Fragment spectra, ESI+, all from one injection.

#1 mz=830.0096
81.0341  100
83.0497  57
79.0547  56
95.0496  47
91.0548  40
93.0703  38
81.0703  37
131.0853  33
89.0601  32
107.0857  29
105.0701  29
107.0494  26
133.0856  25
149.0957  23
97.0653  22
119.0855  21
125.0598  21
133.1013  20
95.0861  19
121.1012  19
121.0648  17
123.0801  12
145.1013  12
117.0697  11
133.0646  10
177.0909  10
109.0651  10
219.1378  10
By mass alone: 145.1013 C11H13+, 133.1013 C10H13+, 131.0853 C10H11+, 125.0598 C7H9O2+, 123.0801 C8H11O+, 121.1012 C9H13+, 121.0648 C8H9O+, 119.0855 C9H11+, 117.0697 C9H9+, 109.0651 C7H9O+, 107.0857 C8H11+, 107.0494 C7H7O+, 105.0701 C8H9+, 97.0653 C6H9O+, 95.0861 C7H11+, 95.0496 C6H7O+, 93.0703 C7H9+, 91.0548 C7H7+, 89.0601 C4H9O2+, 83.0497 C5H7O+, 81.0703 C6H9+, 81.0341 C5H5O+, 79.0547 C6H7+. Elutes at 3.9 min.

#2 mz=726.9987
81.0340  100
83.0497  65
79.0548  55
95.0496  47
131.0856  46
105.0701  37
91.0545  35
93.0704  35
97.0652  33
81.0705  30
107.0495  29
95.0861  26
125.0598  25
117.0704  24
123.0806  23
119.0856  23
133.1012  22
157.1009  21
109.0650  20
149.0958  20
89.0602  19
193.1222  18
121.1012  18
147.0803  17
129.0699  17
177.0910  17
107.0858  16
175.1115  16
By mass alone: 157.1009 C12H13+, 149.0958 C10H13O+, 133.1012 C10H13+, 131.0856 C10H11+, 129.0699 C10H9+, 125.0598 C7H9O2+, 123.0806 C8H11O+, 121.1012 C9H13+, 119.0856 C9H11+, 117.0704 C9H9+, 109.0650 C7H9O+, 107.0858 C8H11+, 107.0495 C7H7O+, 105.0701 C8H9+, 97.0652 C6H9O+, 95.0861 C7H11+, 95.0496 C6H7O+, 93.0704 C7H9+, 91.0545 C7H7+, 89.0602 C4H9O2+, 83.0497 C5H7O+, 81.0705 C6H9+, 81.0340 C5H5O+, 79.0548 C6H7+. Elutes at 3.9 min.

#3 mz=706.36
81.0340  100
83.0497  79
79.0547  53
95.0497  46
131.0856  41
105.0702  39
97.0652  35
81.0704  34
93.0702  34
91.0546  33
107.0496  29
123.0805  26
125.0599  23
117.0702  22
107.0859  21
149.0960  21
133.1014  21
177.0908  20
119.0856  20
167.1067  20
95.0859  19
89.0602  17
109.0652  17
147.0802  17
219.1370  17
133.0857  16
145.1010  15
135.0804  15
By mass alone: 149.0960 C10H13O+, 145.1010 C11H13+, 135.0804 C9H11O+, 133.1014 C10H13+, 133.0857 C6H13O3+, 131.0856 C10H11+, 125.0599 C7H9O2+, 123.0805 C8H11O+, 119.0856 C9H11+, 117.0702 C9H9+, 109.0652 C7H9O+, 107.0859 C8H11+, 107.0496 C7H7O+, 105.0702 C8H9+, 97.0652 C6H9O+, 95.0859 C7H11+, 95.0497 C6H7O+, 93.0702 C7H9+, 91.0546 C7H7+, 89.0602 C4H9O2+, 83.0497 C5H7O+, 81.0704 C6H9+, 81.0340 C5H5O+, 79.0547 C6H7+. Elutes at 3.9 min.

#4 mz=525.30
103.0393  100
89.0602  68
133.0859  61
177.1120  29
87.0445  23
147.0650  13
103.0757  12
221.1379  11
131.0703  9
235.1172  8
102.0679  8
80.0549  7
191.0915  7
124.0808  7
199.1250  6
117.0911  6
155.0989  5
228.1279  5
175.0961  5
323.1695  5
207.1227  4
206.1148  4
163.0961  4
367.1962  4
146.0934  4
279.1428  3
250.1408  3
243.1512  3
By mass alone: 133.0859 C6H13O3+, 131.0703 C6H11O3+, 117.0911 C6H13O2+, 103.0757 C5H11O2+, 103.0393 C4H7O3+, 89.0602 C4H9O2+, 87.0445 C4H7O2+. Elutes at 3.9 min.

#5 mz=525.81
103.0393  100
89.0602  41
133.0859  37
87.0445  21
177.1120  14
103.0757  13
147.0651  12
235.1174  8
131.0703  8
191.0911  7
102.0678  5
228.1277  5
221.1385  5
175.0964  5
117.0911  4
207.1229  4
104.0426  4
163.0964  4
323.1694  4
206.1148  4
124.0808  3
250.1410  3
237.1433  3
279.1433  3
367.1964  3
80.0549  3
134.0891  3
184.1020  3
By mass alone: 147.0651 C6H11O4+, 133.0859 C6H13O3+, 131.0703 C6H11O3+, 103.0757 C5H11O2+, 103.0393 C4H7O3+, 89.0602 C4H9O2+, 87.0445 C4H7O2+. Elutes at 3.9 min.

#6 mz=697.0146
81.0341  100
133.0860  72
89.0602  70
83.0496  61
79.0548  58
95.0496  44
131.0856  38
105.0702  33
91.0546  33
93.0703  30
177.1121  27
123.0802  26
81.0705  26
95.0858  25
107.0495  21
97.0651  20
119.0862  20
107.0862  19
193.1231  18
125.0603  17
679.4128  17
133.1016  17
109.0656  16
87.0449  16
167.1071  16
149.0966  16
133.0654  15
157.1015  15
By mass alone: 167.1071 C10H15O2+, 157.1015 C12H13+, 149.0966 C10H13O+, 133.1016 C10H13+, 133.0860 C6H13O3+, 131.0856 C10H11+, 125.0603 C7H9O2+, 123.0802 C8H11O+, 107.0495 C7H7O+, 105.0702 C8H9+, 97.0651 C6H9O+, 95.0858 C7H11+, 95.0496 C6H7O+, 93.0703 C7H9+, 91.0546 C7H7+, 89.0602 C4H9O2+, 83.0496 C5H7O+, 81.0341 C5H5O+, 79.0548 C6H7+. Elutes at 4.0 min.

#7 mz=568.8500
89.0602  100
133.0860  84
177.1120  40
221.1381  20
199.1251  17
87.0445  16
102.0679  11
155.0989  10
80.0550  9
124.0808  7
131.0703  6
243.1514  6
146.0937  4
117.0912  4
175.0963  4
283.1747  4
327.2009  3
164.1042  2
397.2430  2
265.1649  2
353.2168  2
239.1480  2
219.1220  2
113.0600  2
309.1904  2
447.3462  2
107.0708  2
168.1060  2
By mass alone: 133.0860 C6H13O3+, 131.0703 C6H11O3+, 89.0602 C4H9O2+, 87.0445 C4H7O2+. Elutes at 4.0 min.

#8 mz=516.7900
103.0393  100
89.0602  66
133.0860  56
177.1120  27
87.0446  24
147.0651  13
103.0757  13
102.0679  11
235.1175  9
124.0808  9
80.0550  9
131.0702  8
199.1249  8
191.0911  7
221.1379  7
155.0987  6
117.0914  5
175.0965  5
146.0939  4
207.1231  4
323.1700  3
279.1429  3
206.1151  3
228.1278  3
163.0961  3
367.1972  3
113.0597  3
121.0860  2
By mass alone: 147.0651 C6H11O4+, 133.0860 C6H13O3+, 131.0702 C6H11O3+, 117.0914 C6H13O2+, 103.0757 C5H11O2+, 103.0393 C4H7O3+, 89.0602 C4H9O2+, 87.0446 C4H7O2+. Elutes at 4.0 min.

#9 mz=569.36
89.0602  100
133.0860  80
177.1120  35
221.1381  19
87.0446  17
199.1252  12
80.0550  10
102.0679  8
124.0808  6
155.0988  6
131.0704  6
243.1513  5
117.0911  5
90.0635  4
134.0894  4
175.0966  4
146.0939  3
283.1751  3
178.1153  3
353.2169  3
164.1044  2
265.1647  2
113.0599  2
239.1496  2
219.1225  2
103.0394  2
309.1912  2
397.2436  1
By mass alone: 133.0860 C6H13O3+, 131.0704 C6H11O3+, 89.0602 C4H9O2+, 87.0446 C4H7O2+. Elutes at 4.0 min.

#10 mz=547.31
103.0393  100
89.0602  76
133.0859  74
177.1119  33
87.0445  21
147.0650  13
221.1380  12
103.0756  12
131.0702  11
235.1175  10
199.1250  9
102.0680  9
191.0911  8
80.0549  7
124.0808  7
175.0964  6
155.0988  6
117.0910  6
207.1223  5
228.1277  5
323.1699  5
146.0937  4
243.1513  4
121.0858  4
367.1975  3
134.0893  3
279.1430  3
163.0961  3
By mass alone: 133.0859 C6H13O3+, 131.0702 C6H11O3+, 117.0910 C6H13O2+, 103.0756 C5H11O2+, 103.0393 C4H7O3+, 89.0602 C4H9O2+, 87.0445 C4H7O2+. Elutes at 4.0 min.

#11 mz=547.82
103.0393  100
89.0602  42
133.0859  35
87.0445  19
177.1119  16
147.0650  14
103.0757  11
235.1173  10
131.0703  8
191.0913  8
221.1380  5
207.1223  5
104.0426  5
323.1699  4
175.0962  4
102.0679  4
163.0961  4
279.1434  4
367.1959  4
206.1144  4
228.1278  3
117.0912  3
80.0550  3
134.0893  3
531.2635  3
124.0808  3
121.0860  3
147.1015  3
By mass alone: 133.0859 C6H13O3+, 131.0703 C6H11O3+, 103.0757 C5H11O2+, 103.0393 C4H7O3+, 89.0602 C4H9O2+, 87.0445 C4H7O2+. Elutes at 4.0 min.

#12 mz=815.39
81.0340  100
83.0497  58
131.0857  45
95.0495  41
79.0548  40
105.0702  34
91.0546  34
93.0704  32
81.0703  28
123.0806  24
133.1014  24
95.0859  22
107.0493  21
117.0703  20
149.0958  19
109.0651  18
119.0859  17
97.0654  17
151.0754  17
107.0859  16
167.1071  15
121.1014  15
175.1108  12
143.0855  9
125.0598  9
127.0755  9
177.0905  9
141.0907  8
By mass alone: 167.1071 C10H15O2+, 149.0958 C10H13O+, 143.0855 C11H11+, 141.0907 C8H13O2+, 133.1014 C10H13+, 131.0857 C10H11+, 127.0755 C7H11O2+, 125.0598 C7H9O2+, 123.0806 C8H11O+, 121.1014 C9H13+, 119.0859 C9H11+, 117.0703 C9H9+, 109.0651 C7H9O+, 107.0859 C8H11+, 107.0493 C7H7O+, 105.0702 C8H9+, 97.0654 C6H9O+, 95.0859 C7H11+, 95.0495 C6H7O+, 93.0704 C7H9+, 91.0546 C7H7+, 83.0497 C5H7O+, 81.0703 C6H9+, 81.0340 C5H5O+, 79.0548 C6H7+. Elutes at 4.0 min.

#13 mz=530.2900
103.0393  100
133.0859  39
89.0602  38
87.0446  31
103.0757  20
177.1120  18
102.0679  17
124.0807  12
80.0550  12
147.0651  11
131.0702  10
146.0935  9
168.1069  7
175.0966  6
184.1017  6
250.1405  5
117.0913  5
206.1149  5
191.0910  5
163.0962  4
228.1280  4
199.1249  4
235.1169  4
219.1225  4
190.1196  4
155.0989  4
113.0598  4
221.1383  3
By mass alone: 147.0651 C6H11O4+, 133.0859 C6H13O3+, 131.0702 C6H11O3+, 103.0757 C5H11O2+, 103.0393 C4H7O3+, 89.0602 C4H9O2+, 87.0446 C4H7O2+. Elutes at 4.0 min.

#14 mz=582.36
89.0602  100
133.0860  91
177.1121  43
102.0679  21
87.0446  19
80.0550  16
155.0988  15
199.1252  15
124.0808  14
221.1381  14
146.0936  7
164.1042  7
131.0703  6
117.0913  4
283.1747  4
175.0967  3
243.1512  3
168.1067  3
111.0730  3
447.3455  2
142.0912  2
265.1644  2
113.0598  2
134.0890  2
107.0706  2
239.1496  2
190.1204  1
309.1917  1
By mass alone: 133.0860 C6H13O3+, 131.0703 C6H11O3+, 89.0602 C4H9O2+, 87.0446 C4H7O2+. Elutes at 4.0 min.

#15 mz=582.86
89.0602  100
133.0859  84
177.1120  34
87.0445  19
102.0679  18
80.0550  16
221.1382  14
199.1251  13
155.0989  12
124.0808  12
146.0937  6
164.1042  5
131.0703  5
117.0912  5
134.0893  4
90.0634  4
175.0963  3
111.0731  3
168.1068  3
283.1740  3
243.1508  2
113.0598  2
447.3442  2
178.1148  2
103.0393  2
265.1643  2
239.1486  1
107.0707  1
By mass alone: 133.0859 C6H13O3+, 131.0703 C6H11O3+, 89.0602 C4H9O2+, 87.0445 C4H7O2+. Elutes at 4.0 min.

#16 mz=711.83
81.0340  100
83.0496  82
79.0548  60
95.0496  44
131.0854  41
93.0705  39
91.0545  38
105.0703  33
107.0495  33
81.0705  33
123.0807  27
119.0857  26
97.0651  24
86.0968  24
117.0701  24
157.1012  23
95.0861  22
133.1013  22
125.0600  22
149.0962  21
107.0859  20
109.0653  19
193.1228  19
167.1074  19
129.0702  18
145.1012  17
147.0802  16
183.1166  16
By mass alone: 167.1074 C10H15O2+, 157.1012 C12H13+, 149.0962 C10H13O+, 145.1012 C11H13+, 133.1013 C10H13+, 131.0854 C10H11+, 129.0702 C10H9+, 125.0600 C7H9O2+, 123.0807 C8H11O+, 119.0857 C9H11+, 117.0701 C9H9+, 109.0653 C7H9O+, 107.0859 C8H11+, 107.0495 C7H7O+, 105.0703 C8H9+, 97.0651 C6H9O+, 95.0861 C7H11+, 95.0496 C6H7O+, 93.0705 C7H9+, 91.0545 C7H7+, 86.0968 C5H12N+, 83.0496 C5H7O+, 81.0705 C6H9+, 81.0340 C5H5O+, 79.0548 C6H7+. Elutes at 4.0 min.

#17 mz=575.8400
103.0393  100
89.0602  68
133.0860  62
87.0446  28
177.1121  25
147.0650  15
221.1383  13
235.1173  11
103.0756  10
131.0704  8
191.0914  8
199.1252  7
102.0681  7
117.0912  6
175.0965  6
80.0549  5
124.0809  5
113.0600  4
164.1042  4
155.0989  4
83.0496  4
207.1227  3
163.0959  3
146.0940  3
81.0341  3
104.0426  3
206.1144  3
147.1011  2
By mass alone: 133.0860 C6H13O3+, 131.0704 C6H11O3+, 117.0912 C6H13O2+, 103.0756 C5H11O2+, 103.0393 C4H7O3+, 89.0602 C4H9O2+, 87.0446 C4H7O2+. Elutes at 4.0 min.

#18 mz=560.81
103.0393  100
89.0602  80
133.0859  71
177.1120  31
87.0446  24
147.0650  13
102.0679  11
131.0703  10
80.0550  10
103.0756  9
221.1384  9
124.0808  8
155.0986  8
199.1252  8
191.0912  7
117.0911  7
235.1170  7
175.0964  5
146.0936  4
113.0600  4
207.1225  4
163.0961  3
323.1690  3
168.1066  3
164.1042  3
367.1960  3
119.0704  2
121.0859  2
By mass alone: 133.0859 C6H13O3+, 131.0703 C6H11O3+, 117.0911 C6H13O2+, 103.0756 C5H11O2+, 103.0393 C4H7O3+, 89.0602 C4H9O2+, 87.0446 C4H7O2+. Elutes at 4.0 min.

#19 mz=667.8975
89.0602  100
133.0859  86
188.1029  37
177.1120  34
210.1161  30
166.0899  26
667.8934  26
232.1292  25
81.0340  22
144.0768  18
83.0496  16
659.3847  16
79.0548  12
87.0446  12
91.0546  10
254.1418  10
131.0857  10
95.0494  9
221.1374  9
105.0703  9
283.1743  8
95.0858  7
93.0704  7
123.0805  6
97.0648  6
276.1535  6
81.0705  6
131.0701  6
By mass alone: 144.0768 C5H10N3O2+, 133.0859 C6H13O3+, 131.0857 C10H11+, 131.0701 C6H11O3+, 123.0805 C8H11O+, 105.0703 C8H9+, 97.0648 C6H9O+, 95.0858 C7H11+, 95.0494 C6H7O+, 93.0704 C7H9+, 91.0546 C7H7+, 89.0602 C4H9O2+, 87.0446 C4H7O2+, 83.0496 C5H7O+, 81.0340 C5H5O+, 79.0548 C6H7+. Elutes at 4.1 min.

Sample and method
Species: Homo sapiens
Instrument: Q Exactive
Material: feces
Method: Q Exactive
Title: AMG SeedGrant
